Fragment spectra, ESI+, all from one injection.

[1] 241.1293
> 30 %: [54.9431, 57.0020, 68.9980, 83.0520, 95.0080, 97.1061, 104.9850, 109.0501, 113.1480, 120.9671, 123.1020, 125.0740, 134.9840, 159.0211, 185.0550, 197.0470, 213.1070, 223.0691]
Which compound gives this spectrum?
No formula scored well. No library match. Retention 57.3 min.

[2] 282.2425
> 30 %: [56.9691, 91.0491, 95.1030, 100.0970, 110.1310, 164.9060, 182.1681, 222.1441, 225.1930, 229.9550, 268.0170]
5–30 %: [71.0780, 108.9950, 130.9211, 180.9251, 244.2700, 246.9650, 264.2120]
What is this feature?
Best ion formula, uncertain: C17H32NO2+. Some main peaks are unassigned, so the spectrum may be mixed. Retention 57.3 min.

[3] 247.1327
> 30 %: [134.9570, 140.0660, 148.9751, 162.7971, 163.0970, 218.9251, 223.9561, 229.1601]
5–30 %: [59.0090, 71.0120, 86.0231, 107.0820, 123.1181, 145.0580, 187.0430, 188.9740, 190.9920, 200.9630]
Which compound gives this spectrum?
Best ion formula, uncertain: C15H19O3+. Some main peaks are unassigned, so the spectrum may be mixed. Retention 57.4 min.

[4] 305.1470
> 30 %: [99.1160 [C7H15+]]
5–30 %: [54.8930, 56.9300, 72.9490, 87.9910, 101.0301, 113.0740, 171.1890, 176.0480, 183.0091, 218.0520, 242.1291, 246.9611, 247.9571, 259.8940, 270.0431, 288.3121, 289.0330]
Which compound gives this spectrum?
Best ion formula, uncertain: C14H22N2NaO4+. This ion alone may not settle the call. (p = 0.75). Retention 57.4 min.

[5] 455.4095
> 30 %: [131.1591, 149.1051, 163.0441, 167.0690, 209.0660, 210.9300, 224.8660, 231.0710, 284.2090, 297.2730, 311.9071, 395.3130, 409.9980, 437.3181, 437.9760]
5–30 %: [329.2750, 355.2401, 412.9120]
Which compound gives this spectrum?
Best ion formula, uncertain: C28H55O4+. This ion alone may not settle the call. Some main peaks are unassigned, so the spectrum may be mixed. Retention 57.4 min.

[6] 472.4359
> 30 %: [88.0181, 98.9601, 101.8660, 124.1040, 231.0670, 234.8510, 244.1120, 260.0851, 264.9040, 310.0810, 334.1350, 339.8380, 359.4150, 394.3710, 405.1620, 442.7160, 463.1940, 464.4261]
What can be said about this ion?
Best ion formula, uncertain: C28H58NO4+. Some main peaks are unassigned, so the spectrum may be mixed. Retention 57.3 min.

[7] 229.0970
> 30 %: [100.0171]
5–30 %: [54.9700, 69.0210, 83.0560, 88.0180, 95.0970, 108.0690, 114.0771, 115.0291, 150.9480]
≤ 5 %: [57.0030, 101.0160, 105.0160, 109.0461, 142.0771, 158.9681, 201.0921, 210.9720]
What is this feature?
Best ion formula, uncertain: C13H13N2O2+. (p = 0.66). Retention 57.4 min.

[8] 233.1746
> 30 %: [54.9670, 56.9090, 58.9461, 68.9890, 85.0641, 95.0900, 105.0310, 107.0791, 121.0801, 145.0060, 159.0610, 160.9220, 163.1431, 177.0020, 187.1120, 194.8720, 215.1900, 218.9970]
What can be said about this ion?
No formula scored well. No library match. Retention 57.4 min.

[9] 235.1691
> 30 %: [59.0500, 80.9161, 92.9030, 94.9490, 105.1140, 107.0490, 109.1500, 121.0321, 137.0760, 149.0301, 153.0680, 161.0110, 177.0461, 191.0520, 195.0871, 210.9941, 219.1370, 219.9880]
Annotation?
Best ion formula, uncertain: C15H23O2+. Some main peaks are unassigned, so the spectrum may be mixed. Retention 57.4 min.

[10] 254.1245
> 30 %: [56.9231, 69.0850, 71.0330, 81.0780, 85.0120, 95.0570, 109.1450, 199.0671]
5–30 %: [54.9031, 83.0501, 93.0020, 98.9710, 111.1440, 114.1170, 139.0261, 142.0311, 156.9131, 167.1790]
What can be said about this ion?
No formula scored well. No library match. Retention 57.3 min.

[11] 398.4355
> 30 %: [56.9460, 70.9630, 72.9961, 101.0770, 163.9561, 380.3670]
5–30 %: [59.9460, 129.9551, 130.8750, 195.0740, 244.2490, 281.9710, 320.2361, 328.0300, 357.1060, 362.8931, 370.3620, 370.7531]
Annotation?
No formula scored well. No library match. Retention 57.3 min.

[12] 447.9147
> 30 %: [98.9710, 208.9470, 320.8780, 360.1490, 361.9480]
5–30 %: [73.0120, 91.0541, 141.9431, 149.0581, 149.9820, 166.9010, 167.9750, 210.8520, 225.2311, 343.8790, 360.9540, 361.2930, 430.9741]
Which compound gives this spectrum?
Reads as inorganic or metal-containing ion. (p = 0.65). Retention 57.3 min.

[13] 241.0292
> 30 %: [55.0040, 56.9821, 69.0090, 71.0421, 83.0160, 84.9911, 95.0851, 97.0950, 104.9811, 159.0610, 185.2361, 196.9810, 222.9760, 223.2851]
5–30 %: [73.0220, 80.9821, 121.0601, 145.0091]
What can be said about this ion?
No formula scored well. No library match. Retention 57.4 min.

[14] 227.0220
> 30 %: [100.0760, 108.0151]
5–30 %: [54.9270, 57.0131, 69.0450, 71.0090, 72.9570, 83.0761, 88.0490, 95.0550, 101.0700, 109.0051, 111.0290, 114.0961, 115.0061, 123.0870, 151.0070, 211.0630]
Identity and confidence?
No formula scored well. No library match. Retention 57.4 min.

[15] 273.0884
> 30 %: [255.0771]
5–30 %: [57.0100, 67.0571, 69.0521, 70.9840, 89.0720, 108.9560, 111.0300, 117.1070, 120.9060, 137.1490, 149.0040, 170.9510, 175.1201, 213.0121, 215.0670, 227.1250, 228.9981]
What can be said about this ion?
Neutral losses: H2O to 255.0771. Ranked ion formulas (unconfirmed): C12H18O5P+ (score 0.16, explains 12%). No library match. Retention 57.4 min.

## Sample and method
Species: Homo sapiens
Instrument: Orbitrap Eclipse
Study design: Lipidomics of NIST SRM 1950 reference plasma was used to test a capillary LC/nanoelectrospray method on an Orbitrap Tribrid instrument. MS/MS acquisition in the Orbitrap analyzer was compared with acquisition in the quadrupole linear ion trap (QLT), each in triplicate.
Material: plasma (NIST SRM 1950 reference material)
Method: MS/MS in quadrupole linear ion trap
Project: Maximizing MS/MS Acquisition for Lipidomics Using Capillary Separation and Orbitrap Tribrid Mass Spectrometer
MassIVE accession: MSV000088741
